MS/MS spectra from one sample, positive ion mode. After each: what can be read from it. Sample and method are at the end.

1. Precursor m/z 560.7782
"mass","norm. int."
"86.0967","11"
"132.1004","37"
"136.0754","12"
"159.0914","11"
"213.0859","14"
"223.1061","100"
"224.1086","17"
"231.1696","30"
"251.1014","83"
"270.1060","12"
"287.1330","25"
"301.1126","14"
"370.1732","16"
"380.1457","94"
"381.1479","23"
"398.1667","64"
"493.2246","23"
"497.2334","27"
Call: Low-mass fragments fit 159.0914 C10H11N2+, 136.0754 C8H10NO+, 86.0967 C5H12N+. No formula scored well. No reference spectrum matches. tR 3.9 min.

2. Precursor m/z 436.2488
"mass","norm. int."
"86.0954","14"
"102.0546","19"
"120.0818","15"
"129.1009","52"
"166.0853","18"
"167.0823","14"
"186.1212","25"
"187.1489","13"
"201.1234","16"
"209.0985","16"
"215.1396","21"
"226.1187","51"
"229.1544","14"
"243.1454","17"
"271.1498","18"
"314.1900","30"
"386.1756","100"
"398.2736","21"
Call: Low-mass fragments fit 102.0546 C4H8NO2+. No formula scored well. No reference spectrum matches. tR 3.9 min.

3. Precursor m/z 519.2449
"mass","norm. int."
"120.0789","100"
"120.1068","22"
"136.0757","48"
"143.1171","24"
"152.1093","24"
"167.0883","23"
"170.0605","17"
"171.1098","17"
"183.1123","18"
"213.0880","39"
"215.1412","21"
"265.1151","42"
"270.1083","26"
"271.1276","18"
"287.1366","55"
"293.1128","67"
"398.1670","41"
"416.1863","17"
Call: Tentative composition C25H35N4O8+. This scan alone may not settle the call. Confidence 0.81. tR 4.0 min.
Candidates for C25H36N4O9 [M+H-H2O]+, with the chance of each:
- 0.11 CCC(C)C(NC(=O)C(CCC(=O)O)NC(=O)C(CCC(=O)O)NC(=O)C(N)Cc1ccccc1)C(=O)O
- 0.89 none of these
Fragment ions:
- 398.1670 C18H26N2O8+•
- 293.1128 C14H17N2O5+
- 287.1366 C13H21NO6+•
- 271.1276 C12H19N2O5+
- 270.1083 C11H16N3O5+
- 215.1412 C13H17N3+•
- 183.1123 C9H15N2O2+
- 170.0605 C11H8NO+
- 143.1171 C7H15N2O+
- 136.0757 C8H10NO+

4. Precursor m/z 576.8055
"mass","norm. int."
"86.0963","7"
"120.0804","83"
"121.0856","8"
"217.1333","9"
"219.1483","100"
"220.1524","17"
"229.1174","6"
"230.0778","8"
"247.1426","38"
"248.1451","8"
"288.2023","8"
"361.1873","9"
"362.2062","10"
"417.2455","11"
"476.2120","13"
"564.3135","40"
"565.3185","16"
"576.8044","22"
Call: Low-mass fragments fit 120.0804 C8H10N+, 86.0963 C5H12N+. No formula scored well. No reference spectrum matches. tR 4.2 min.

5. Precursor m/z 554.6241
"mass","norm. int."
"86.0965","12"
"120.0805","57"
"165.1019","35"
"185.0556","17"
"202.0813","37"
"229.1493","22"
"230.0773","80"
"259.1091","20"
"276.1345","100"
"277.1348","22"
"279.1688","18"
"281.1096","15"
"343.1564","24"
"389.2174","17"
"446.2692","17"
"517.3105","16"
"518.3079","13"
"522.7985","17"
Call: Low-mass fragments fit 165.1019 C9H13N2O+, 120.0805 C8H10N+, 86.0965 C5H12N+. No formula scored well. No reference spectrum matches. tR 4.3 min.

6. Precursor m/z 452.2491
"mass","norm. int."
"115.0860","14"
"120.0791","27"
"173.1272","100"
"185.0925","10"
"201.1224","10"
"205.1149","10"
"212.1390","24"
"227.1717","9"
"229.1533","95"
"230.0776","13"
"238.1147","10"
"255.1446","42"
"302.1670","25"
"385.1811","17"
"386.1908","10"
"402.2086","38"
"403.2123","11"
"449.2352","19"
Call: Low-mass fragments fit 115.0860 C5H11N2O+. No formula scored well. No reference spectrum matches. tR 3.9 min.

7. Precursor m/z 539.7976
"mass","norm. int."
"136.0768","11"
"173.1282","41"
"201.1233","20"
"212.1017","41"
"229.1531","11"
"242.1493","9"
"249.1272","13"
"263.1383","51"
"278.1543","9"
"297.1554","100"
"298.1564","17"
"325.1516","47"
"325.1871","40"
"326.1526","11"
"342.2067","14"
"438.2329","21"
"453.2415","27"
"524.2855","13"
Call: Low-mass fragments fit 173.1282 C8H17N2O2+. No formula scored well. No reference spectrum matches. tR 4.0 min.

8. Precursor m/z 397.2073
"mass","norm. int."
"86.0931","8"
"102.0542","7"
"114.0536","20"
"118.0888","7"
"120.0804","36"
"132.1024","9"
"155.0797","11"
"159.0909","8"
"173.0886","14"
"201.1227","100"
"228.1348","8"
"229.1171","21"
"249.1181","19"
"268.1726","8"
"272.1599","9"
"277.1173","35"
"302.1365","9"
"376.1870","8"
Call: Tentative composition C18H29N4O6+. Confidence 0.77. tR 4.0 min.
Fragment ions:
- 277.1173 C14H17N2O4+
- 272.1599 C12H22N3O4+
- 249.1181 C8H17N4O5+
- 229.1171 C10H17N2O4+
- 201.1227 C9H17N2O3+
- 159.0909 C10H11N2+
- 132.1024 C6H14NO2+
- 120.0804 C8H10N+
- 102.0542 C4H8NO2+

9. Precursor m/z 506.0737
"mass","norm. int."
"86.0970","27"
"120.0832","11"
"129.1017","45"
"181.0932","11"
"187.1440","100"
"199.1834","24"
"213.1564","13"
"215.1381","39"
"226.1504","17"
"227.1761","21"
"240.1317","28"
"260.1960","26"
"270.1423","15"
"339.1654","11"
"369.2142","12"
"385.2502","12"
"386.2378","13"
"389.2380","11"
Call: Low-mass fragments fit 129.1017 C6H13N2O+. No formula scored well. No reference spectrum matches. tR 4.2 min.

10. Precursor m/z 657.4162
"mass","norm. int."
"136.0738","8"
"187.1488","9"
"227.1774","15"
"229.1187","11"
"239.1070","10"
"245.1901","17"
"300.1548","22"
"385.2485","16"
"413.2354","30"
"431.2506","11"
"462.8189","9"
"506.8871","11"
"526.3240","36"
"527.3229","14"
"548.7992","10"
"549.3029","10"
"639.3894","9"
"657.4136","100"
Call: Tentative composition C31H57N6O9+. Confidence 0.55. tR 4.2 min.
Candidates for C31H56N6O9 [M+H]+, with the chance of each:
- 0.14 CCC(C)C(NC(=O)C(C)NC(=O)C(CC(C)C)NC(=O)C(CC(C)C)NC(=O)C(CC(=O)O)NC(=O)C(N)CC(C)C)C(=O)O
- 0.06 CCC(C)C(N)C(=O)NC(C(=O)NC(CC(=O)O)C(=O)NC(C)C(=O)NC(CC(C)C)C(=O)NC(C(=O)O)C(C)CC)C(C)CC (in silico)
- 0.80 none of these
Fragment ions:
- 657.4136 C31H57N6O9+ (precursor)
- 549.3029 C28H43N3O8+•
- 527.3229 C29H43N4O5+
- 413.2354 C14H33N6O8+
- 300.1548 C13H22N3O5+
- 245.1901 C17H25O+
- 239.1070 C16H15O2+
- 136.0738 C6H8N4+•

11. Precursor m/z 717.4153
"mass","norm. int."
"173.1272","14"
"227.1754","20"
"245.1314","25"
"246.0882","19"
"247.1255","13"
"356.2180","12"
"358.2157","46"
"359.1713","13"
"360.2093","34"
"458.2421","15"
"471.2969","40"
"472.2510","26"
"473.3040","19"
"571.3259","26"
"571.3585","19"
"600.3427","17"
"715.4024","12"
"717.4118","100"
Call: Losses from the precursor: C6H10O4 to 571.3585. No formula scored well. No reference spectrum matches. tR 4.3 min.

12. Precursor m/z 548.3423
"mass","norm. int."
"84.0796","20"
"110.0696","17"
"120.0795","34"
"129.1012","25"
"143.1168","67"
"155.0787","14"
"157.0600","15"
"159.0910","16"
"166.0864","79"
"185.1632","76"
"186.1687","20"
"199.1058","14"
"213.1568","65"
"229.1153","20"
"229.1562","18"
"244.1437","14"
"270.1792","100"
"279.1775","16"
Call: The ion is C28H46N5O6+. This scan alone may not settle the call. tR 4.2 min.

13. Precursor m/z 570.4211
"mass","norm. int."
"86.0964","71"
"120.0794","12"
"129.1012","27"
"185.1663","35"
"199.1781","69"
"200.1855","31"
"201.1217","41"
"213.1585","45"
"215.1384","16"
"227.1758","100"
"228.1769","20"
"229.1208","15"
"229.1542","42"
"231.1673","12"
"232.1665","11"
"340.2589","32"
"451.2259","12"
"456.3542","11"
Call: Tentative composition C29H56N5O6+. Confidence 0.76. tR 4.4 min.
Candidates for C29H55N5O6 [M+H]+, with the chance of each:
- 0.04 CC(C)CC(N)C(=O)NC(C(=O)NC(CC(C)C)C(=O)NC(CC(C)C)C(=O)NC(CC(C)C)C(=O)O)C(C)C
- 0.04 CCC(C)C(NC(=O)C(N)CC(C)C)C(=O)NC(C(=O)NC(C(=O)NC(C(=O)O)C(C)C)C(C)CC)C(C)CC (in silico)
- 0.03 CCC(C)C(NC(=O)C(N)CC(C)C)C(=O)NC(CC(C)C)C(=O)NC(CC(C)C)C(=O)NC(C(=O)O)C(C)C (in silico)
- 0.89 none of these
Fragment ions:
- 456.3542 C23H46N5O4+
- 340.2589 C18H34N3O3+
- 229.1542 C11H21N2O3+
- 229.1208 C13H15N3O+•
- 227.1758 C12H23N2O2+
- 215.1384 C10H19N2O3+
- 213.1585 C11H21N2O2+
- 129.1012 C6H13N2O+
- 86.0964 C5H12N+

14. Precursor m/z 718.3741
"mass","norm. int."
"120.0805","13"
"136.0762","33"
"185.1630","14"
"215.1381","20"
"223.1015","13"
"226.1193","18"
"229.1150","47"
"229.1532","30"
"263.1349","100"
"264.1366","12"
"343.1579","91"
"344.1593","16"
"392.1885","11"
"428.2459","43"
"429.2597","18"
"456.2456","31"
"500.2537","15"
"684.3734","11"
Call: C34H52N7O10+; most likely C34H51N7O10 as [M+H]+. No structure assigned. This scan alone may not settle the call. Confidence 0.82. tR 3.9 min.
Fragment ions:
- 428.2459 C14H34N7O8+
- 392.1885 C13H26N7O7+
- 263.1349 C9H19N4O5+
- 226.1193 C12H18O4+•
- 215.1381 C10H19N2O3+
- 136.0762 C8H10NO+
- 120.0805 C8H10N+

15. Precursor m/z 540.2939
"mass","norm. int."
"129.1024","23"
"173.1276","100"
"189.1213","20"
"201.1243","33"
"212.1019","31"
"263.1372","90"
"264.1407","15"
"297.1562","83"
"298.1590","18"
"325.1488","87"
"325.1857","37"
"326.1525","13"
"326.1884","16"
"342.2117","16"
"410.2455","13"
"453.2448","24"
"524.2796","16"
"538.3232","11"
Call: Low-mass fragments fit 129.1024 C6H13N2O+. No formula scored well. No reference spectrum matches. tR 4.0 min.

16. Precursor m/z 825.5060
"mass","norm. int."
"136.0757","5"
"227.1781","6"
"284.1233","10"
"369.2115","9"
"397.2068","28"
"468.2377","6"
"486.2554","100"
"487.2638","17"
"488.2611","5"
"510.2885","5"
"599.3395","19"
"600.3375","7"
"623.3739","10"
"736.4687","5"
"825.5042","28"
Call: Tentative composition C39H69N8O11+. Confidence 0.76. tR 4.1 min.
Fragment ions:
- 825.5042 C39H69N8O11+ (precursor)
- 623.3739 C30H51N6O8+
- 600.3375 C30H50NO11+
- 486.2554 C21H36N5O8+
- 284.1233 C12H18N3O5+
- 227.1781 C17H23+
- 136.0757 C8H10NO+

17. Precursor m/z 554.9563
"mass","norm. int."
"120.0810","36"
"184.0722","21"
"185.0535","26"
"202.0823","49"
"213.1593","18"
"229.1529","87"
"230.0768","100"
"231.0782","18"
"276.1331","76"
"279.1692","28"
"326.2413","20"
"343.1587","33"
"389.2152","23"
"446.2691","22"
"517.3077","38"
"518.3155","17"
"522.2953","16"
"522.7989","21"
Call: Low-mass fragments fit 120.0810 C8H10N+. No formula scored well. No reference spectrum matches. tR 4.2 min.

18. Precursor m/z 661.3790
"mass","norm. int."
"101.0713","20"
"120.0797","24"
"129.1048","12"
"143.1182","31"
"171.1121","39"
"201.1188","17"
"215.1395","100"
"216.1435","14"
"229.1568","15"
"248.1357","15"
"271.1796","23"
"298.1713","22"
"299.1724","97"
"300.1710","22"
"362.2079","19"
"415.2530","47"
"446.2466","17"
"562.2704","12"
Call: Low-mass fragments fit 143.1182 C7H15N2O+, 101.0713 C4H9N2O+. No formula scored well. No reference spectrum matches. tR 4.0 min.

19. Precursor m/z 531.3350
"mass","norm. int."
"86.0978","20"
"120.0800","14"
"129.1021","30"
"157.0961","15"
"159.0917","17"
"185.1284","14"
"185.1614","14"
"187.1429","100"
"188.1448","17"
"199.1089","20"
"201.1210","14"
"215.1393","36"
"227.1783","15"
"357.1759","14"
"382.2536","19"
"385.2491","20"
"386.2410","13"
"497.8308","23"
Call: Low-mass fragments fit 159.0917 C10H11N2+, 129.1021 C6H13N2O+, 120.0800 C8H10N+. No formula scored well. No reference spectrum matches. tR 4.2 min.

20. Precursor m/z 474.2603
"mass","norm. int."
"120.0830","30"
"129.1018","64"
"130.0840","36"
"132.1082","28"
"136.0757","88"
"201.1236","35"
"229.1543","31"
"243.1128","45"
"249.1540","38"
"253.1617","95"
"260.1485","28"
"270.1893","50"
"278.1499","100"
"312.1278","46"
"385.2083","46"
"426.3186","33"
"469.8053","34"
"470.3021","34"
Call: Low-mass fragments fit 136.0757 C8H10NO+, 129.1018 C6H13N2O+. No formula scored well. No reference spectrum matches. tR 4.1 min.

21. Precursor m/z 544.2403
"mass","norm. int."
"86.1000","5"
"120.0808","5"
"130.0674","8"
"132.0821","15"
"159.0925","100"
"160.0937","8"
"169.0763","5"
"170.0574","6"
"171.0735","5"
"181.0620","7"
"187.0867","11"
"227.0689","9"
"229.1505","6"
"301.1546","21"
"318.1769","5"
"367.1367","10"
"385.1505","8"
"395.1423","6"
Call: Tentative composition C26H34N5O8+. This scan alone may not settle the call. tR 4.1 min.

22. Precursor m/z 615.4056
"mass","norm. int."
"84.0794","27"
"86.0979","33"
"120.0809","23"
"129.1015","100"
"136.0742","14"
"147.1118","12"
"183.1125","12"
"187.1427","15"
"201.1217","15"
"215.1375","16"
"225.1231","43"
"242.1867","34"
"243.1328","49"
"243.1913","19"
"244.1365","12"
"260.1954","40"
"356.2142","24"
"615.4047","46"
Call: C29H55N6O8+; most likely C29H54N6O8 as [M+H]+. No structure assigned. This scan alone may not settle the call. Confidence 0.86. tR 4.1 min.
Fragment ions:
- 615.4047 C29H55N6O8+ (precursor)
- 356.2142 C12H30N5O7+
- 260.1954 C12H26N3O3+
- 243.1328 C11H19N2O4+
- 242.1867 C12H24N3O2+
- 225.1231 C11H17N2O3+
- 183.1125 C9H15N2O2+
- 147.1118 C6H15N2O2+
- 136.0742 C6H8N4+•
- 129.1015 C6H13N2O+
- 120.0809 C8H10N+

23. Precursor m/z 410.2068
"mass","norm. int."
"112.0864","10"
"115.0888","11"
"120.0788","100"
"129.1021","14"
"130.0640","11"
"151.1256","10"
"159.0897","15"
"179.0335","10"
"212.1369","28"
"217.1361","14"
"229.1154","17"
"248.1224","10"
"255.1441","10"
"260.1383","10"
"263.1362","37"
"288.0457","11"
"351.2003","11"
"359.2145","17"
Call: Low-mass fragments fit 129.1021 C6H13N2O+, 112.0864 C5H10N3+. No formula scored well. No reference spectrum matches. tR 3.9 min.

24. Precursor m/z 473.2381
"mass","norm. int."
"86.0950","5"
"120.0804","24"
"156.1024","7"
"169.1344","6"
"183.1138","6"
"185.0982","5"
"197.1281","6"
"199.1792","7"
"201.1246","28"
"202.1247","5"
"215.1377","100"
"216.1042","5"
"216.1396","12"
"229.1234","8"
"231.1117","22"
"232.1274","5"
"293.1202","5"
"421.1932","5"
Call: Tentative composition C24H33N4O6+. Confidence 0.80. tR 3.9 min.
Candidates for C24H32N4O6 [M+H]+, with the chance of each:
- 0.11 CC(C)C(NC(=O)C1CCCN1C(=O)C(Cc1ccccc1)NC(=O)C1CCC(=O)N1)C(=O)O (in silico)
- 0.03 CC1OC(=O)C(C(C)C)NC(=O)C2CCCN2C(=O)C(Cc2ccccc2)NC(=O)CNC1=O (in silico)
- 0.86 none of these
Fragment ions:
- 231.1117 C13H15N2O2+
- 215.1377 C10H19N2O3+
- 199.1792 C11H23N2O+
- 197.1281 C10H17N2O2+
- 156.1024 C8H14NO2+
- 120.0804 C8H10N+

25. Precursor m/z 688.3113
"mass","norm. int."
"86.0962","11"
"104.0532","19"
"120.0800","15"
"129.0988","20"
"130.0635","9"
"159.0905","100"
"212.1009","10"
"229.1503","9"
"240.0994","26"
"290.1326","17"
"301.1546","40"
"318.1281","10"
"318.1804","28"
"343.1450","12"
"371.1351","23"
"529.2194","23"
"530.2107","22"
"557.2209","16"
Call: Low-mass fragments fit 120.0800 C8H10N+, 86.0962 C5H12N+. No formula scored well. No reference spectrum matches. tR 4.3 min.

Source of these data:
Source: Homo sapiens
Instrument: maXis
Study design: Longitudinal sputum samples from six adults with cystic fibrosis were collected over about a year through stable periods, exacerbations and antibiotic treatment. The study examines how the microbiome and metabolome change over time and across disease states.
Sample metadata: extract: ethyl acetate and methanol; material: sputum; method: Bruker maXis Impact II, C18 reversed-phase LC-MS/MS; clinical group: cystic fibrosis
Data set: Longitudinal CF Sputum Samples
Tags: Cystic Fibrosis
